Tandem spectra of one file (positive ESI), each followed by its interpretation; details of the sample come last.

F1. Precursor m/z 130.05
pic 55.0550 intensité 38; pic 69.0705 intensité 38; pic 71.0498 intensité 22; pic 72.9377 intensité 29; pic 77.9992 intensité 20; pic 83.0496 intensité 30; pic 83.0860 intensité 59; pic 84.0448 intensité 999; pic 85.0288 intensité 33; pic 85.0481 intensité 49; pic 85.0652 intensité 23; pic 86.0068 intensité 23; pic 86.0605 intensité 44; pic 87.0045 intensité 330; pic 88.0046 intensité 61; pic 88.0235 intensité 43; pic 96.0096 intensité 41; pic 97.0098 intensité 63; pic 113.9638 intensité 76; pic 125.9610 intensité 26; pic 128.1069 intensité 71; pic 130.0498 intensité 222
Small ions: 84.0448 C4H6NO+. Eluted at 161 s.

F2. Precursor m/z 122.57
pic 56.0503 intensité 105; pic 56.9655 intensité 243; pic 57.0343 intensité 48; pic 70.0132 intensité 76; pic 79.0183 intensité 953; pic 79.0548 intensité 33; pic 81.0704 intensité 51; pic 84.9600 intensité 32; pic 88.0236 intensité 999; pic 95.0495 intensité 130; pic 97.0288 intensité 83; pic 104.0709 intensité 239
Unassigned. Eluted at 157 s.

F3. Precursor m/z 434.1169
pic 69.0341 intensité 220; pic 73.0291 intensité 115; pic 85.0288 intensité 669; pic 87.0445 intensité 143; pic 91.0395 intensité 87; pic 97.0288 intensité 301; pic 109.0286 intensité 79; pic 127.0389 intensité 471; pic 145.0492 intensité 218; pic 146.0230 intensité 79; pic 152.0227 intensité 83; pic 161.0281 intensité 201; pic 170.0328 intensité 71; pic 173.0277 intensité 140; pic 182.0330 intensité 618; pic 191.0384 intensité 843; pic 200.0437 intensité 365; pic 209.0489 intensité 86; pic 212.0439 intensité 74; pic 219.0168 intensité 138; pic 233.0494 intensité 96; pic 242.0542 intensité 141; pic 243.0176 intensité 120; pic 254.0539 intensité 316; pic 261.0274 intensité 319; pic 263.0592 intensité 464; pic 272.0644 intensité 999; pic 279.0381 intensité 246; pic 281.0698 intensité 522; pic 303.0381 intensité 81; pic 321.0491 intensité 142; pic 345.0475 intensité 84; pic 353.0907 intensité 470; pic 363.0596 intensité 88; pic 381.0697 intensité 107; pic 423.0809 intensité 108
Small ions: 127.0389 C6H7O3+, 109.0286 C6H5O2+, 97.0288 C5H5O2+, 91.0395 C3H7O3+, 87.0445 C4H7O2+, 85.0288 C4H5O2+, 73.0291 C3H5O2+, 69.0341 C4H5O+. Eluted at 162 s.

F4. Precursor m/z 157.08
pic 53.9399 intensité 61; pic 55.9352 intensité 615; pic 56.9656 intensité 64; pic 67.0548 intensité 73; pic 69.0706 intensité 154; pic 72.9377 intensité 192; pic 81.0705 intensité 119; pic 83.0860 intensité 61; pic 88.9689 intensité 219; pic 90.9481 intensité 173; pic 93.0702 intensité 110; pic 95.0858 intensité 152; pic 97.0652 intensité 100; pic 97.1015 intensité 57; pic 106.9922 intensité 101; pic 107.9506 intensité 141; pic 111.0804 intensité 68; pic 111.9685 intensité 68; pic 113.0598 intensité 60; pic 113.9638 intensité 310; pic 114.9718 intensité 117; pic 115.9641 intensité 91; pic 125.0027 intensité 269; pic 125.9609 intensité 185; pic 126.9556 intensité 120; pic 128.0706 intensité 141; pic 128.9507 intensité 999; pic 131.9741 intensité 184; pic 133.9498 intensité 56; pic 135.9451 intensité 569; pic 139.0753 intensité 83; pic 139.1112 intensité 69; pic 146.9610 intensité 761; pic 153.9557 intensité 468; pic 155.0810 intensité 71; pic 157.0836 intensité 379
Small ions: 97.1015 C7H13+, 95.0858 C7H11+, 93.0702 C7H9+, 83.0860 C6H11+, 81.0705 C6H9+, 69.0706 C5H9+, 67.0548 C5H7+. Eluted at 167 s.

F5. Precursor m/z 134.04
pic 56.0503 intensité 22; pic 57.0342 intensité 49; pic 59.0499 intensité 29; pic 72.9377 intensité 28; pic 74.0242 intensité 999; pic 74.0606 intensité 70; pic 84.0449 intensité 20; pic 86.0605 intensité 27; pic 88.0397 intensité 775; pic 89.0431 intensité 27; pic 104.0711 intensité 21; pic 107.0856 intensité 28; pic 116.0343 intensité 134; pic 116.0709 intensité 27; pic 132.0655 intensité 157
Small ions: 74.0606 C3H8NO+. Eluted at 162 s.

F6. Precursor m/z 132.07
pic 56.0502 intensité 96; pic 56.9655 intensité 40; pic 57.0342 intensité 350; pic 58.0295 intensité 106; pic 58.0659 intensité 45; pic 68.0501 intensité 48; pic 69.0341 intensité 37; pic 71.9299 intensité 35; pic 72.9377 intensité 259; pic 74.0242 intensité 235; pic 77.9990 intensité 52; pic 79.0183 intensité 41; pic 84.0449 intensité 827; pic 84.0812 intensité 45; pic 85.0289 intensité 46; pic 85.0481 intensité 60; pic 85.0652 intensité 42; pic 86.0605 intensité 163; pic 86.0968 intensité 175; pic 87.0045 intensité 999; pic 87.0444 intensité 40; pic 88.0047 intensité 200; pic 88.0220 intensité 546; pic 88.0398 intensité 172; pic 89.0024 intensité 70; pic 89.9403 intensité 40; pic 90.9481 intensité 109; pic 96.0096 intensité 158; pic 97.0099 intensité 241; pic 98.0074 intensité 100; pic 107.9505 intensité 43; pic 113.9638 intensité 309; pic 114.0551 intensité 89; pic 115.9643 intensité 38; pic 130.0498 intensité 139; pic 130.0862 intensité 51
Small ions: 86.0968 C5H12N+. Eluted at 166 s.

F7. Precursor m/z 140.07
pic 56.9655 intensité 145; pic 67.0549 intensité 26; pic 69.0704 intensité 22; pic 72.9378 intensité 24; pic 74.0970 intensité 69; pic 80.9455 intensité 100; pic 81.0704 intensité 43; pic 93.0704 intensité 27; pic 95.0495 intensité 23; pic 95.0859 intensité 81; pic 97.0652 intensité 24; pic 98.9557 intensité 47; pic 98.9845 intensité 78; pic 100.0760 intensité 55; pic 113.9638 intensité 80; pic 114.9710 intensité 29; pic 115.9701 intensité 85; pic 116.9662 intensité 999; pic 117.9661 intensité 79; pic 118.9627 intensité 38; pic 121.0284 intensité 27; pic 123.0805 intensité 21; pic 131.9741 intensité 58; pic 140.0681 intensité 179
Small ions: 100.0760 C5H10NO+, 74.0970 C4H12N+. Eluted at 161 s.

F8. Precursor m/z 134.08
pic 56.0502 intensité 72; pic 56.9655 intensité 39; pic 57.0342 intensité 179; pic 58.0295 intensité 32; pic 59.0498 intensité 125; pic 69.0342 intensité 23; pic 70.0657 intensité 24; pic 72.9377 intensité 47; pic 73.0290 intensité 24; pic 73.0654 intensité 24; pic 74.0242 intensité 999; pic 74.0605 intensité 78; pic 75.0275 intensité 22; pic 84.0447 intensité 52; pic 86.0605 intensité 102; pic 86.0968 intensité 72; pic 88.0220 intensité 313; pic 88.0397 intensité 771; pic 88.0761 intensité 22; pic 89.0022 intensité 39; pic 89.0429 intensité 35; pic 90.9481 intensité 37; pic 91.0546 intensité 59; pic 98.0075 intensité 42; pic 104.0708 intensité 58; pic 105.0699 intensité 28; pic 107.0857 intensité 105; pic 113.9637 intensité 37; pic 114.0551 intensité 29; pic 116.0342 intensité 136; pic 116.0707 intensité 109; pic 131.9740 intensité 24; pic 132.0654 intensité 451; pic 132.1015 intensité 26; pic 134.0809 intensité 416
Small ions: 132.0654 C5H10NO3+, 116.0707 C5H10NO2+, 104.0708 C4H10NO2+, 88.0397 C3H6NO2+, 86.0968 C5H12N+, 86.0605 C4H8NO+, 74.0605 C3H8NO+, 74.0242 C2H4NO2+, 59.0498 C3H7O+, 57.0342 C3H5O+, 56.0502 C3H6N+. Eluted at 165 s.

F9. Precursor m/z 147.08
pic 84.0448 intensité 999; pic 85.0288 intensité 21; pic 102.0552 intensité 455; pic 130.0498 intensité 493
Not annotated. Eluted at 161 s.

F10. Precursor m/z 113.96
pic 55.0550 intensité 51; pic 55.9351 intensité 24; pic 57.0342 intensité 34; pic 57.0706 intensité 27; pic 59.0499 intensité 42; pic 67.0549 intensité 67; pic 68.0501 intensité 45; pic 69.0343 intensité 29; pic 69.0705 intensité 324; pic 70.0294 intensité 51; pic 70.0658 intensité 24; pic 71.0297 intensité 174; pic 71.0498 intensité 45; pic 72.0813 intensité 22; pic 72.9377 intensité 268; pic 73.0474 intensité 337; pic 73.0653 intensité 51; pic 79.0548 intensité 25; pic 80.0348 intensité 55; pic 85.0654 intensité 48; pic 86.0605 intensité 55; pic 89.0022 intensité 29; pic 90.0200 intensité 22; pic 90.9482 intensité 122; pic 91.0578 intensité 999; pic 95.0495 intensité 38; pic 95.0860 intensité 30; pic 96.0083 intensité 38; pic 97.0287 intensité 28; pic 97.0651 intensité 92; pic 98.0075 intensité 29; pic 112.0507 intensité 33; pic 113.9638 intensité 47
No confident match or formula. Eluted at 168 s.

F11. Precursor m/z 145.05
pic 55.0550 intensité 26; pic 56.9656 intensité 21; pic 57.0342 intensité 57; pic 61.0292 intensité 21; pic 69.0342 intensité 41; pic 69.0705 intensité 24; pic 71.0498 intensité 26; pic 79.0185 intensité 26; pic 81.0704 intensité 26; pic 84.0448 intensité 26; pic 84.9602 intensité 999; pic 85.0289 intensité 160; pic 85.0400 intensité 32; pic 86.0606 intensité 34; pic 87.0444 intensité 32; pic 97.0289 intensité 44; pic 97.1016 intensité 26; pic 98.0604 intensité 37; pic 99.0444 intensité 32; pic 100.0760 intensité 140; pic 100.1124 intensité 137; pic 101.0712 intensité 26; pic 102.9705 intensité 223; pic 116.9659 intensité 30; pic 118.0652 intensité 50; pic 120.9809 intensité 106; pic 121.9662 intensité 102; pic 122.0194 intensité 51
Small ions: 85.0289 C4H5O2+, 57.0342 C3H5O+. Eluted at 166 s.

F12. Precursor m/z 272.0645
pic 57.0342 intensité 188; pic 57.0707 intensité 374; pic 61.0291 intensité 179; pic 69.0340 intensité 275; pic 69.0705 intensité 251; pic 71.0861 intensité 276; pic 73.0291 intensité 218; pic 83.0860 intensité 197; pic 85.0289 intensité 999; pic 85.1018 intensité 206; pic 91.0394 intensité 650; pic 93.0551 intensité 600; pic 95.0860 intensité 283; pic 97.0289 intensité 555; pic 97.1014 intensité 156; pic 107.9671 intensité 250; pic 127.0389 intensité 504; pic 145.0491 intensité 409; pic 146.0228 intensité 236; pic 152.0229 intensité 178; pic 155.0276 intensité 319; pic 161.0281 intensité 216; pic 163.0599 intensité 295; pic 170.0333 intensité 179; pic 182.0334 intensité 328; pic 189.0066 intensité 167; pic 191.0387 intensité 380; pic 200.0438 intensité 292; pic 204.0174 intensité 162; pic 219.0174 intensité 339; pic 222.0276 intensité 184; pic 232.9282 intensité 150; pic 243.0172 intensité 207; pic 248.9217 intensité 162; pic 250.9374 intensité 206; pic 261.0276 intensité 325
Small ions: 127.0389 C6H7O3+, 97.0289 C5H5O2+, 93.0551 C3H9O3+, 91.0394 C3H7O3+, 85.0289 C4H5O2+, 73.0291 C3H5O2+, 71.0861 C5H11+, 69.0705 C5H9+, 69.0340 C4H5O+, 61.0291 C2H5O2+. Eluted at 167 s.

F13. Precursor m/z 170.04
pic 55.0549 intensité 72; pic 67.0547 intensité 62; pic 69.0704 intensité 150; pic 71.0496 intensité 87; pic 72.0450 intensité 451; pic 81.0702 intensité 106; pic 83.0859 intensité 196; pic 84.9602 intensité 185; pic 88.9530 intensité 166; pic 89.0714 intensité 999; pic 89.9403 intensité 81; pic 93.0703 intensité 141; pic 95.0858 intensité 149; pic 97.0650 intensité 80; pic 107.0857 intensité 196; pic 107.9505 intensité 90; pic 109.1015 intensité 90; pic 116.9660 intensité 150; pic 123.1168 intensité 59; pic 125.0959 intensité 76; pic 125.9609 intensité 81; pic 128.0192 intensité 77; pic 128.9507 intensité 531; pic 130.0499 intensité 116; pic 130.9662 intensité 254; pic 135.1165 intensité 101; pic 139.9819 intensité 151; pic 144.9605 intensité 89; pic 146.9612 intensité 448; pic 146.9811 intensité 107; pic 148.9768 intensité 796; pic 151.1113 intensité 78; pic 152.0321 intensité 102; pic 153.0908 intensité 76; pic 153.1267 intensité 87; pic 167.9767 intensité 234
Small ions: 97.0650 C6H9O+, 93.0703 C7H9+, 67.0547 C5H7+, 55.0549 C4H7+. Eluted at 165 s.

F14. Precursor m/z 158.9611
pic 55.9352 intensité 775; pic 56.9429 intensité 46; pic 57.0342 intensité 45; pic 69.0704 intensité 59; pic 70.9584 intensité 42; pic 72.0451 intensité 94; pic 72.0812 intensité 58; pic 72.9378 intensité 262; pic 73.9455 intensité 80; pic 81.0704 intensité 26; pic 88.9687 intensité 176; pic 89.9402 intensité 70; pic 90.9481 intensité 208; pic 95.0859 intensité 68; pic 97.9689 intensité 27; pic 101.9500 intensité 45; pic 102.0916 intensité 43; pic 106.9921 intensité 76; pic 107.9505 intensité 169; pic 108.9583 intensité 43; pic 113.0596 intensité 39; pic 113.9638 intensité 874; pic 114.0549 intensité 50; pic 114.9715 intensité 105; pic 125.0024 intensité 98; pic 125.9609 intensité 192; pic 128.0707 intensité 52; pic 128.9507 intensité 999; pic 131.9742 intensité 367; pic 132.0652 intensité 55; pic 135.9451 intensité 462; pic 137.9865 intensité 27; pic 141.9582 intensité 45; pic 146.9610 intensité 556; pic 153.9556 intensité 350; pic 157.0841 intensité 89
Reads as inorganic or metal-containing ion. Estimated probability 0.80. Eluted at 160 s.

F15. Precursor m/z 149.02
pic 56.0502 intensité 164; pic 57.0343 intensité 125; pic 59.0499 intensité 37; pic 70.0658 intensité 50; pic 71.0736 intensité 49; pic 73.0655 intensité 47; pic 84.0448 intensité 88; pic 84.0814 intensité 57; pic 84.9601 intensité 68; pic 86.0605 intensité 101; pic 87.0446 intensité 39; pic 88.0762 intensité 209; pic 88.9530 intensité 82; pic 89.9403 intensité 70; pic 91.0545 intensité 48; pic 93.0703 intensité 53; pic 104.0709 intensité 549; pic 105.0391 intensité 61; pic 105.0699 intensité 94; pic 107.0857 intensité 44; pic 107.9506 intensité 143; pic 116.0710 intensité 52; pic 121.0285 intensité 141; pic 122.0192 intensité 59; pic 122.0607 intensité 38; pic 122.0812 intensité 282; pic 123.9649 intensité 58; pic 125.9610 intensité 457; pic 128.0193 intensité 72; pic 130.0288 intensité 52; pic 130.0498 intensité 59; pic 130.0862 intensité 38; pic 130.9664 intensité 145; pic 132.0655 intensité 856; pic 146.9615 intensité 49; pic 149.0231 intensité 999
Not annotated. Eluted at 157 s.

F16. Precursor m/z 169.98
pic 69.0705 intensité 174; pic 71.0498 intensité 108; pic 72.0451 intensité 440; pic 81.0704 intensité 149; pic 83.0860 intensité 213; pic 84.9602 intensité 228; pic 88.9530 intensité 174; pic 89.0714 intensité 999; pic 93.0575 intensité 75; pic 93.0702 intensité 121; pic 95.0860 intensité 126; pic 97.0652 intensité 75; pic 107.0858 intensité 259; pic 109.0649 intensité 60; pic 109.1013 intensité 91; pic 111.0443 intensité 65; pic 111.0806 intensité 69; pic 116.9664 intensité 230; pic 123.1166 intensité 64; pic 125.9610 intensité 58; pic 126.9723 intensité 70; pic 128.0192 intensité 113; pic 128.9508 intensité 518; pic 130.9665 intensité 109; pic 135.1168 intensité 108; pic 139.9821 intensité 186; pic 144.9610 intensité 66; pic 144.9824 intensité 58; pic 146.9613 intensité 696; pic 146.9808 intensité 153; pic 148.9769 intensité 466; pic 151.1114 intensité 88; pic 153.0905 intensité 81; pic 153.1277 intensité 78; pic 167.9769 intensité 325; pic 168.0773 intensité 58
No confident match or formula. Eluted at 159 s.

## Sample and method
Organism or sample type: Nostoc punctiforme
Acquired on: Q Exactive
Preparation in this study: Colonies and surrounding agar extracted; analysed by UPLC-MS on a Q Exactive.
Strain: ATCC 29133 (PCC 73102)
Extract: colony and surrounding agar
Medium: BG11 agar (with nitrogen)
Genotype: pks2 knockout
Dataset: Nostoc punctiforme ATCC 29133
MassIVE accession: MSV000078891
